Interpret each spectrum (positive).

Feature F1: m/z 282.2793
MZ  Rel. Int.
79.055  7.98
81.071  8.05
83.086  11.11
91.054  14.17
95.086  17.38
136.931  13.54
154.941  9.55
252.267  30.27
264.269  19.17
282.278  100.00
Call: Losses from the precursor: H2O to 264.269. By mass alone: 95.086 C7H11+, 83.086 C6H11+, 81.071 C6H9+, 79.055 C6H7+. Retention 6.0 min.

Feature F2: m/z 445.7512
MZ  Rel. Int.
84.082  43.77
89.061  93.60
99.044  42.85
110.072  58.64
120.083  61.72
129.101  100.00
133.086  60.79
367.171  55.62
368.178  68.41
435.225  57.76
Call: By mass alone: 89.061 C4H9O2+. Commonly read as 89.061 (polyethylene glycol unit), though other structures fit. Retention 3.8 min.

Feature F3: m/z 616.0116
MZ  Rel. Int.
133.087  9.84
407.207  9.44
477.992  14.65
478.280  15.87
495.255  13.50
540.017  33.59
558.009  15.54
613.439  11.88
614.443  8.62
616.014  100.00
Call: By mass alone: 133.087 C6H13O3+. Commonly read as 133.087 (polyethylene glycol unit), though other structures fit. Retention 8.7 min.

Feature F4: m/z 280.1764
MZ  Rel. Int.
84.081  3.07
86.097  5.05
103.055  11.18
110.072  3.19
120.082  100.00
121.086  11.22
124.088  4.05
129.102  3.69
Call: Tentative formulas, best first: C12H26NO6+ (82% of fragment height). By mass alone: 86.097 C5H12N+. Retention 2.7 min.

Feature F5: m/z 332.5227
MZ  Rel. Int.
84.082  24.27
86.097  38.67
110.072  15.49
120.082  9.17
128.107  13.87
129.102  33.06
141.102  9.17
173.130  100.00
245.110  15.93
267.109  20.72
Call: By mass alone: 120.082 C8H10N+, 86.097 C5H12N+. Commonly read as 86.097 (leucine or isoleucine immonium), though other structures fit. Retention 3.0 min.

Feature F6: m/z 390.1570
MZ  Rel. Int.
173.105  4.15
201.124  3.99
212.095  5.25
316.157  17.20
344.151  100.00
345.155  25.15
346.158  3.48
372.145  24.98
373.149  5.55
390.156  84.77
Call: Losses from the precursor: C2H2O3 to 316.157. Retention 3.4 min.

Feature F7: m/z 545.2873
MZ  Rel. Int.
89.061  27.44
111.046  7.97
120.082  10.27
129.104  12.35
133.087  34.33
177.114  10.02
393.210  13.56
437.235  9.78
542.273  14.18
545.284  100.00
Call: By mass alone: 133.087 C6H13O3+. Commonly read as 133.087 (polyethylene glycol unit), though other structures fit. Retention 3.8 min.

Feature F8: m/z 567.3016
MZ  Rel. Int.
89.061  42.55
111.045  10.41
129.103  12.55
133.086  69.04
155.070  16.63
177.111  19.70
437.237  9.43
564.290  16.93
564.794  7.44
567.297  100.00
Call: By mass alone: 133.086 C6H13O3+, 129.103 C6H13N2O+, 111.045 C6H7O2+, 89.061 C4H9O2+. Commonly read as 133.086 (polyethylene glycol unit), 89.061 (polyethylene glycol unit), though other structures fit. Retention 3.8 min.

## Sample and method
Species: Homo sapiens
MS platform: maXis
Preparation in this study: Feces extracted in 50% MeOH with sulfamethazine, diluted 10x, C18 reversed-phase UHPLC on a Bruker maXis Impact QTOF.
Treatment: with buffer
Material: feces
Extract: 50% methanol
Method: C18 RP-UHPLC, Bruker maXis Impact
Clinical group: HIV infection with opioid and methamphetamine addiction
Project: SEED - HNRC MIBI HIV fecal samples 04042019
Tags: CMI, SEED, HIV, fecal, Human
